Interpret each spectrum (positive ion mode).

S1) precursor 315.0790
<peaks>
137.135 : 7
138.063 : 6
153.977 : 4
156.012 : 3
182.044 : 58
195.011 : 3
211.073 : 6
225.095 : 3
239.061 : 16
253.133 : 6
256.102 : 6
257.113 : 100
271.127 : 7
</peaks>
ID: Best ion formula, uncertain: C10H16N2NaO8+. Some main peaks are unassigned, so the spectrum may be mixed. tR 3.6 min.

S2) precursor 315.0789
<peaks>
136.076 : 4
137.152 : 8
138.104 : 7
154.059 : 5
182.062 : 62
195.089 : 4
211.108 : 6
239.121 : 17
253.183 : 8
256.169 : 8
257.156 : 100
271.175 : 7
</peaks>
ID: Best ion formula, uncertain: C10H16N2NaO8+. This scan alone may not settle the call. Some main peaks are unassigned, so the spectrum may be mixed. tR 3.6 min.

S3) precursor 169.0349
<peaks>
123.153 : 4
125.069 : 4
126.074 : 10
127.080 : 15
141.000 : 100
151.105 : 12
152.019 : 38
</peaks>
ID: The ion is C5H5N4O3+. This scan alone may not settle the call. Some main peaks are unassigned, so the spectrum may be mixed. tR 3.6 min.

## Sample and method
Source: Homo sapiens
MS platform: LTQ Orbitrap Velos (Thermo Scientific)
Study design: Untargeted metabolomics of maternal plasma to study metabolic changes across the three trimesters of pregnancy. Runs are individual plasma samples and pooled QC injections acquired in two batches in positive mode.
Material: maternal plasma
Dataset: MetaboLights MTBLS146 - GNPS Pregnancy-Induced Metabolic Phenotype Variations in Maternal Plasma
